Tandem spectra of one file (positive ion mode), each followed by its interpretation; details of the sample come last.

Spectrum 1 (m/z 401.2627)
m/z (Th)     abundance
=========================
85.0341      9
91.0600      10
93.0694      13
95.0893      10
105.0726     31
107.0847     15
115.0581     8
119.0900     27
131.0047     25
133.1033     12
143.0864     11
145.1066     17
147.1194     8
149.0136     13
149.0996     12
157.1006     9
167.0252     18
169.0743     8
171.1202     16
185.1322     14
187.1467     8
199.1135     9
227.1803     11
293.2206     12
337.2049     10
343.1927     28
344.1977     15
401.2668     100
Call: The ion is C23H38NaO4+. Another ion of the same compound would help confirm this. Much of the strong signal is not assigned to this ion. Elutes at 7.8 min.

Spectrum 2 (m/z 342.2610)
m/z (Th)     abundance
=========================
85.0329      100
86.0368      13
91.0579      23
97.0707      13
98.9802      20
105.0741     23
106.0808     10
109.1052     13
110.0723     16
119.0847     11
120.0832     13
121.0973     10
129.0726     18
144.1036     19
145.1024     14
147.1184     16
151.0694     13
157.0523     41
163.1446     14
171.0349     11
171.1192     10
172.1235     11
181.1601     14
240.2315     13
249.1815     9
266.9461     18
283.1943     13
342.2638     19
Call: Assigned ions: 181.1601 C12H21O+, 147.1184 C11H15+, 145.1024 C11H13+, 144.1036 C7H14NO2+. Ion formula probably C19H36NO4+. Much of the strong signal is not assigned to this ion. Elutes at 5.6 min.

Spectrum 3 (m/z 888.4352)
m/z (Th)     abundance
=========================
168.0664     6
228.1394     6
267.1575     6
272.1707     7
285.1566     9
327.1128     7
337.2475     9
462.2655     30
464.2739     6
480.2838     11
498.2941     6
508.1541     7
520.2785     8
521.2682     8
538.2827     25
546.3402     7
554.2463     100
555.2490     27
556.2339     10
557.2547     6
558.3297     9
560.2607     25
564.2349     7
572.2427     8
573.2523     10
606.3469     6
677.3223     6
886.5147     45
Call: By mass alone: 168.0664 C8H10NO3+. Elutes at 4.8 min.

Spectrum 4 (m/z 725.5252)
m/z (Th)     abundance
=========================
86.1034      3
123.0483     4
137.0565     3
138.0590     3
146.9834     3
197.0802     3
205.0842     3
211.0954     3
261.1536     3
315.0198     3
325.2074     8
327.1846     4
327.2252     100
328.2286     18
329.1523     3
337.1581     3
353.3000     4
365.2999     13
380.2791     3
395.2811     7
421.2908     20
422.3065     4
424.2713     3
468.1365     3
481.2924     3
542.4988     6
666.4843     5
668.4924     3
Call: Ion formula probably C41H75NO7P+. The selected precursor is its M+1 isotope peak. Elutes at 8.9 min.

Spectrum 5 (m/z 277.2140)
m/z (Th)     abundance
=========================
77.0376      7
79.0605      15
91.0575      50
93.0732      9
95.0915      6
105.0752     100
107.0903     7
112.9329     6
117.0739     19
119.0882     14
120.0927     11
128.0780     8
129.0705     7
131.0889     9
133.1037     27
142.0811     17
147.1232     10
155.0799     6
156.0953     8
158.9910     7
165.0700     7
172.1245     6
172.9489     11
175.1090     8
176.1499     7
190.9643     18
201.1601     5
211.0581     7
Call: Ion C18H29O2+, likely [M+H]+ of C18H28O2; structure open. Much of the strong signal is not assigned to this ion. Elutes at 7.1 min.

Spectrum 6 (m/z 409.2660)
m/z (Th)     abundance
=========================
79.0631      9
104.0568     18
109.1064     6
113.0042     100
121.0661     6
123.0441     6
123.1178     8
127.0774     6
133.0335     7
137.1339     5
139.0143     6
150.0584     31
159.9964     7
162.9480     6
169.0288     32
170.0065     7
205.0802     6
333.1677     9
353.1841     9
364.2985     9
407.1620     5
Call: By mass alone: 139.0143 C5H3N2O3+, 123.1178 C9H15+. Elutes at 8.1 min.

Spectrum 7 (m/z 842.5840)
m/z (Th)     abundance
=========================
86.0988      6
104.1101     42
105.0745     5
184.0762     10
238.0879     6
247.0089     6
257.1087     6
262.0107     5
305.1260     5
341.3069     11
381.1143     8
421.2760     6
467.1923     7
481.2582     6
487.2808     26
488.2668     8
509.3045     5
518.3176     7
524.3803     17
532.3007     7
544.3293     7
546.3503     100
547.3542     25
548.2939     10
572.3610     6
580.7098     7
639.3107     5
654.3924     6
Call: Ion formula probably C46H85NO10P+. Elutes at 7.3 min.

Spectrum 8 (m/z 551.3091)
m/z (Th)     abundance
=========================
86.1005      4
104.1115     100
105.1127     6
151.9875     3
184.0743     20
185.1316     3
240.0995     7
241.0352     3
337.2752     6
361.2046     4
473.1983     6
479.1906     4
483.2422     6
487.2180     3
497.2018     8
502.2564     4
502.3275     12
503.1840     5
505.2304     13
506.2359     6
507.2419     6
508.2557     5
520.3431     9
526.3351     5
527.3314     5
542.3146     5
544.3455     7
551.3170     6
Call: The ion is C30H48O7P+. Another ion of the same compound would help confirm this. Much of the strong signal is not assigned to this ion. Elutes at 6.4 min.

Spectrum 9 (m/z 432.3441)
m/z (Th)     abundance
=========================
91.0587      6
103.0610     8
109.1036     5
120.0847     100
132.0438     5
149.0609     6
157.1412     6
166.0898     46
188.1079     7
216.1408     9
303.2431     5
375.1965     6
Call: Ion formula probably C27H46NO3+. This scan alone may not settle the call. Much of the strong signal is not assigned to this ion. Elutes at 9.2 min.

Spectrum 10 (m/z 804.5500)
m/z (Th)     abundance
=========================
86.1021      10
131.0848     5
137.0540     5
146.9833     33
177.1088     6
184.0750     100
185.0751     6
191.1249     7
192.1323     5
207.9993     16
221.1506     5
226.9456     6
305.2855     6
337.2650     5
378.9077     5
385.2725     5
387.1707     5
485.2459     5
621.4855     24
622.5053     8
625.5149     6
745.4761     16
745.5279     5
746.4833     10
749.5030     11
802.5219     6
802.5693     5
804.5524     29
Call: Ion C46H79NO8P+, likely [M+H]+ of C46H78NO8P; structure open. This scan alone may not settle the call. Elutes at 13.2 min.

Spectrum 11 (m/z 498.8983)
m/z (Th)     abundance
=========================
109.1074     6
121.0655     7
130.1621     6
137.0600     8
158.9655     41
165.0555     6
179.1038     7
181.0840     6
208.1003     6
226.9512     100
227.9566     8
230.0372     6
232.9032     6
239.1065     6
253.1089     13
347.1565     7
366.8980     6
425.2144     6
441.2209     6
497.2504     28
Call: Likely salt cluster ion: C7H3O10F6Na6+. This scan alone may not settle the call. Elutes at 10.3 min.

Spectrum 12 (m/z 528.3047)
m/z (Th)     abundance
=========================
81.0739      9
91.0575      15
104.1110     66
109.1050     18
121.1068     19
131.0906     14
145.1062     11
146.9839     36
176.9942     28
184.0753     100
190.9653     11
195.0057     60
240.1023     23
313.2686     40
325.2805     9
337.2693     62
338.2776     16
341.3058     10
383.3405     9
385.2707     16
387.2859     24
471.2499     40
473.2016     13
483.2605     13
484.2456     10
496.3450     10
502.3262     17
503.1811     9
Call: Ion formula probably C27H47NO7P+. The call may need more than this one scan. Elutes at 6.5 min.

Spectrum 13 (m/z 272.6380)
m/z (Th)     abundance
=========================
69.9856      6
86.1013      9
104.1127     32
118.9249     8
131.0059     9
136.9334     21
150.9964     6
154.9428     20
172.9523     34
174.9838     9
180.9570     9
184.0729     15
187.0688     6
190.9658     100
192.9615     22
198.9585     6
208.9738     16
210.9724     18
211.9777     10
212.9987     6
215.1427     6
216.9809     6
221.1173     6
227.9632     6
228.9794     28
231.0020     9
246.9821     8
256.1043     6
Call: Likely inorganic or metal-containing ion. Elutes at 6.9 min.

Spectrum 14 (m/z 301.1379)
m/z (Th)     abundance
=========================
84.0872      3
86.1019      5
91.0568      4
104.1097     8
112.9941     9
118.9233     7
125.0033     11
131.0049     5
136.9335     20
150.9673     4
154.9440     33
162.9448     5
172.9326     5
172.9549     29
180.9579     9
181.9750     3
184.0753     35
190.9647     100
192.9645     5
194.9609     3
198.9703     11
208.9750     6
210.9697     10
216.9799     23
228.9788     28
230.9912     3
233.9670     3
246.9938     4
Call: Likely calcium adduct ion: CaC10H26N2O4Na+. Elutes at 7.2 min.

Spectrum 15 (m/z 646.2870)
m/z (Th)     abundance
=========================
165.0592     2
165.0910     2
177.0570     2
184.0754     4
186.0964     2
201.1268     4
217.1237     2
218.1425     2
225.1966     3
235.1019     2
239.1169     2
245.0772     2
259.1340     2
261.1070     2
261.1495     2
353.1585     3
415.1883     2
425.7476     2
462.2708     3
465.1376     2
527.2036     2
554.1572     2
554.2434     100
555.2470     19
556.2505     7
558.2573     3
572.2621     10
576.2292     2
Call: Candidate ion formulas, none certain: C34H45N3NaO6S+ 0.14. Elutes at 5.0 min.

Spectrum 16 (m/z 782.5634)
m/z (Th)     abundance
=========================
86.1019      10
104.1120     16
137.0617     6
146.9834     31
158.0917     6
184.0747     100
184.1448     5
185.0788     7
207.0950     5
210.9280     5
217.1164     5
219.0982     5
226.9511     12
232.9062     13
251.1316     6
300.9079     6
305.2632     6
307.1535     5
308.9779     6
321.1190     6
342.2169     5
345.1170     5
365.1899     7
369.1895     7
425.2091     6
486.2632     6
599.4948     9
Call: Fragment formulas: 365.1899 C20H30O4P+, 184.0747 C5H15NO4P+. Ion C44H81NO8P+, likely [M+H]+ of C44H80NO8P; structure open. Elutes at 10.7 min.

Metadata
Species: Mus musculus
Acquired on: maXis 4G
Extract: methanol-water (7:3)
Treatment: PLT bile acid gavage
Material: ileum
Dataset: Bile acids gavage experiment
